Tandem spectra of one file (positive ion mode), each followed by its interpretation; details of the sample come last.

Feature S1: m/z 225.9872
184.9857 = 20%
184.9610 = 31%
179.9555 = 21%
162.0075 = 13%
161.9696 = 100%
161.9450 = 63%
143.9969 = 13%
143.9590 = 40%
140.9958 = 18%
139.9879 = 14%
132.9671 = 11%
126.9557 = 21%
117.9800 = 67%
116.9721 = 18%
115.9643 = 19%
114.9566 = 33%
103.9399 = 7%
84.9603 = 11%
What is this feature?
Likely inorganic or metal-containing ion. Estimated probability 0.80. Observed at 682 s.

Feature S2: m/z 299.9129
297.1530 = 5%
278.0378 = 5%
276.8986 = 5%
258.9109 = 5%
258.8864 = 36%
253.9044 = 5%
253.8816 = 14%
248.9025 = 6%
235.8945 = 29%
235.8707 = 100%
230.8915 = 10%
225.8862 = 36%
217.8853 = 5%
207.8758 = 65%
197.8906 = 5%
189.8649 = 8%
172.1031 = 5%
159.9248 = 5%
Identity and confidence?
Likely inorganic or metal-containing ion. Estimated probability 0.80. Observed at 683 s.

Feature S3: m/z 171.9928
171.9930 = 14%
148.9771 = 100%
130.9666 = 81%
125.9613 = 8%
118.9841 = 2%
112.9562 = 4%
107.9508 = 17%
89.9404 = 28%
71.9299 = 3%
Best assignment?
Likely inorganic or metal-containing ion. Estimated probability 0.80. Observed at 684 s.

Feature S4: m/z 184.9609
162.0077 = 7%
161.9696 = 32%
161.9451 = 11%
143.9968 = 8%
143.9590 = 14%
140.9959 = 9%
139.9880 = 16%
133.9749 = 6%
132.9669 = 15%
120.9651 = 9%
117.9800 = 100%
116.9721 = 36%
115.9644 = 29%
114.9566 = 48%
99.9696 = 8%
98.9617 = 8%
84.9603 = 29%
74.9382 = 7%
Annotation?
Likely inorganic or metal-containing ion. Estimated probability 0.80. Observed at 684 s.

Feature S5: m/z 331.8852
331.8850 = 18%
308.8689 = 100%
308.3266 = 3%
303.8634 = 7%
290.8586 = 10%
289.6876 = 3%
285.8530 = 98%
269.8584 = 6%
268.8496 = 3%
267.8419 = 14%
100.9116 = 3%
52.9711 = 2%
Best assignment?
Likely inorganic or metal-containing ion. Estimated probability 0.80. Observed at 687 s.

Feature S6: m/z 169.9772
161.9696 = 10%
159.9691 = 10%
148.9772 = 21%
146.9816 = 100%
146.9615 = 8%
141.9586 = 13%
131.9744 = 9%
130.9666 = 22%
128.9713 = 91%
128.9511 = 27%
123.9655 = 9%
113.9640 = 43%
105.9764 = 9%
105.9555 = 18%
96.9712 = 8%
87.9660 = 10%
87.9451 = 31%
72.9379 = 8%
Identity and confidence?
Likely inorganic or metal-containing ion. Estimated probability 0.80. Observed at 688 s.

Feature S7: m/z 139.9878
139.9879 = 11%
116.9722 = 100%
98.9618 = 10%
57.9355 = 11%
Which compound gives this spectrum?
Likely inorganic or metal-containing ion. Estimated probability 0.80. Observed at 689 s.

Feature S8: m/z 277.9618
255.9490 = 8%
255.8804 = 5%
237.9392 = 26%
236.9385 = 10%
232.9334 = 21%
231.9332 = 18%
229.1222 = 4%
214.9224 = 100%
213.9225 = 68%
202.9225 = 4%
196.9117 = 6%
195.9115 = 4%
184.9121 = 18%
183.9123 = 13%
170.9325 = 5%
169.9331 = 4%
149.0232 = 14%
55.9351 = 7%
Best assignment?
Likely inorganic or metal-containing ion. Estimated probability 0.65. Observed at 689 s.

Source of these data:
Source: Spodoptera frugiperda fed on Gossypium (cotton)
Mass spectrometer: Q Exactive
Preparation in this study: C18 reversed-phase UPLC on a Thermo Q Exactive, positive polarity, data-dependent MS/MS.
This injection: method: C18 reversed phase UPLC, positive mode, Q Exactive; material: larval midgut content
Dataset: Massive Cotton pos gutcontent faeces
